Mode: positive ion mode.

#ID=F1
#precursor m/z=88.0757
56.965 <1>
58.065 <1>
60.045 <2> = C2H6NO+ (C2H4 lost)
60.081 <1>
70.065 <30> = C4H8N+ (H2O lost)
70.942 <1>
71.013 <6>
71.049 <1>
77.001 <1>
86.006 <3>
88.076 <100> = precursor
Assignment: Ion C4H10NO+, likely [M+H]+ of C4H9NO; structure open. A better scan would help confirm this. Confidence 0.91. tR 109 s.
Chance of each structure for C4H9NO [M+H]+: 2-(1-Aziridinyl)ethanol, OCCN1CC1 8%; pyrrolidin-3-ol, OC1CCNC1 4%; not listed 88%

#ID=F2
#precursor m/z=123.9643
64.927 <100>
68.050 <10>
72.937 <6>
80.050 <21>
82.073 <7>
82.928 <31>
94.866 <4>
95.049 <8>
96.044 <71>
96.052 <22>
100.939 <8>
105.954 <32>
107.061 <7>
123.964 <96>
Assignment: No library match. Formula: undetermined. Precursor loses H2O to 105.954. tR 109 s.

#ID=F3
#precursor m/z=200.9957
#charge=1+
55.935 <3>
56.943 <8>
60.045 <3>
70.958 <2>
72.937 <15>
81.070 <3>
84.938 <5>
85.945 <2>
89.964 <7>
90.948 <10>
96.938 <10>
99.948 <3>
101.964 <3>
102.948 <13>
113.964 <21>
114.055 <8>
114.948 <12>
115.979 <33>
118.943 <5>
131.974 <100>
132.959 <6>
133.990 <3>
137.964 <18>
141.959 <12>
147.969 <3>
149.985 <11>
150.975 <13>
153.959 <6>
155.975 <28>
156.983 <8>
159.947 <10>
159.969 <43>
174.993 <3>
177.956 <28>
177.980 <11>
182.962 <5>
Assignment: Likely inorganic or metal-containing ion. Confidence 0.80. tR 111 s.

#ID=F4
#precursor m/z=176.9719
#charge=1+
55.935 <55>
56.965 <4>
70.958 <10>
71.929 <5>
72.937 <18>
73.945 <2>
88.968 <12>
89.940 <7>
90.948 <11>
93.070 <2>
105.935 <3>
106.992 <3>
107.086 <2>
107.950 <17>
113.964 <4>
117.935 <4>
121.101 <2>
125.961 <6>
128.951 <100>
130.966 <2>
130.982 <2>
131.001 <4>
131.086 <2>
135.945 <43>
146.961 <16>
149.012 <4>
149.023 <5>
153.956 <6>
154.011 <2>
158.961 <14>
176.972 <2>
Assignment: Likely inorganic or metal-containing ion. Confidence 0.80. tR 112 s.

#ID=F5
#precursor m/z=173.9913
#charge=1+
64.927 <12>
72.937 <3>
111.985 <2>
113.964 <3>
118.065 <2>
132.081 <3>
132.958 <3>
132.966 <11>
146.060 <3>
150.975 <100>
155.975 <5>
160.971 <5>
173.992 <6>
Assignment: Likely inorganic or metal-containing ion. Confidence 0.80. tR 116 s.

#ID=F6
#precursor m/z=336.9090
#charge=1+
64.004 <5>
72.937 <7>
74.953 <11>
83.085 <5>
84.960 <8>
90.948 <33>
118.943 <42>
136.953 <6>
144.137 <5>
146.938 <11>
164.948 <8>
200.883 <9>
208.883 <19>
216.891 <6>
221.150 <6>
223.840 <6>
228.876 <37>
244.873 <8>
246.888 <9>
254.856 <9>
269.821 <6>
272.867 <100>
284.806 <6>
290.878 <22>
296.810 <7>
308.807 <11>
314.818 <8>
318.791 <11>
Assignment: Likely inorganic or metal-containing ion. Confidence 0.80. tR 118 s.

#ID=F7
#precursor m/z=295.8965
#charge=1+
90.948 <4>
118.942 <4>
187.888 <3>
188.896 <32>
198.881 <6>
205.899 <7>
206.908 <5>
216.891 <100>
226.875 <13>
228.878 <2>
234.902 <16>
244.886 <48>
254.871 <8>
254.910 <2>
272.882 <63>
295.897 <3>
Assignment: Likely inorganic or metal-containing ion. Confidence 0.80. tR 119 s.

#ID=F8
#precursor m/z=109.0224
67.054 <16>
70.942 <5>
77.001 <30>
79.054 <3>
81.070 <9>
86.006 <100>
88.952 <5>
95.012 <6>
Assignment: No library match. Formula: undetermined. tR 122 s.

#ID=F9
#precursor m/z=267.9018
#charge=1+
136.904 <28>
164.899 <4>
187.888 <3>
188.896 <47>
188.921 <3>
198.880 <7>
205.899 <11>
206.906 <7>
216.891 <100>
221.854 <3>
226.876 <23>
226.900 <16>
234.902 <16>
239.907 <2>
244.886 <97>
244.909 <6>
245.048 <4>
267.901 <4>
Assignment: Likely inorganic or metal-containing ion. Confidence 0.80. tR 123 s.

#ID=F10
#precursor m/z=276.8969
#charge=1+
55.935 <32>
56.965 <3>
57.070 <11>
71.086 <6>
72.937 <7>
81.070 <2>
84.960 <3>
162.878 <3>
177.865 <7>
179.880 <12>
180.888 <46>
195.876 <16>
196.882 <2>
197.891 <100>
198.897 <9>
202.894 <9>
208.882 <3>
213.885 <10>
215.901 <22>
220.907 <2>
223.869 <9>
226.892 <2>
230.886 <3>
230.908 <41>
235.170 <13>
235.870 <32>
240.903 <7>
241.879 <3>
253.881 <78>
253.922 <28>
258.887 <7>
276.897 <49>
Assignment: Likely inorganic or metal-containing ion. Confidence 0.80. tR 123 s.

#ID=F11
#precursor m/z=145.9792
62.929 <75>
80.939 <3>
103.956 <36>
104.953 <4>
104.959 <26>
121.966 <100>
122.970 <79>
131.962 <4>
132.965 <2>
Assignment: Likely inorganic or metal-containing ion. Confidence 0.80. tR 125 s.

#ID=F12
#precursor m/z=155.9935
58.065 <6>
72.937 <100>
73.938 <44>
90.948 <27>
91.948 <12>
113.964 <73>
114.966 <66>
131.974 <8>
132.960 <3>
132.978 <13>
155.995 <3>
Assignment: Likely inorganic or metal-containing ion. Confidence 0.80. tR 126 s.

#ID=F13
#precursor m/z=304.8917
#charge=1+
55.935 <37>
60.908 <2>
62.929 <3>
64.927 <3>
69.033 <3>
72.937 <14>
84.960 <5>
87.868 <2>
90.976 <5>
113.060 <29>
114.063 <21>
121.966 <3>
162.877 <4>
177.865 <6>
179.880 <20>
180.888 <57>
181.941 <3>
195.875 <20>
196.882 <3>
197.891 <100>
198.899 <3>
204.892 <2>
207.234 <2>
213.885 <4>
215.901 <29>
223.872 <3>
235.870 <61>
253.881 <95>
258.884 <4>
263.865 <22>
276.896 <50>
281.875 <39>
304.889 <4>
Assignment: Likely inorganic or metal-containing ion. Confidence 0.80. tR 126 s.

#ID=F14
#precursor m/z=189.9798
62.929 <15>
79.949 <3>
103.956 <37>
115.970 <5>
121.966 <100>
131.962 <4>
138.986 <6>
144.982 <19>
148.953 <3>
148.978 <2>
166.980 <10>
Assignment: Likely inorganic or metal-containing ion. Confidence 0.80. tR 127 s.

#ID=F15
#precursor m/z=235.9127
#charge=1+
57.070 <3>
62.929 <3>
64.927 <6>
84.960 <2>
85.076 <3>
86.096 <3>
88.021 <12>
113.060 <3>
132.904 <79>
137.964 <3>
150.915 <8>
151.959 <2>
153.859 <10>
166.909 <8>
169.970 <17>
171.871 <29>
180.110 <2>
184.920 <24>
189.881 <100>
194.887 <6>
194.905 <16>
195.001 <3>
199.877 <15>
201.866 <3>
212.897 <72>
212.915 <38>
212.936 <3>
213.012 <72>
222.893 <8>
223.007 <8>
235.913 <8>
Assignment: Likely inorganic or metal-containing ion. Confidence 0.65. tR 127 s.

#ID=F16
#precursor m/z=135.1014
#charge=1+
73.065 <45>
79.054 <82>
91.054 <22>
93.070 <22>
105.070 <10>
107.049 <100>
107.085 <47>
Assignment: The ion is C6H15O3+. tR 128 s.

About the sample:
Acquired on: Q Exactive
Sample metadata: run type: blank; method: Q Exactive, positive mode, ddMS2
Title: Mice GIMap Oesophagus Positive
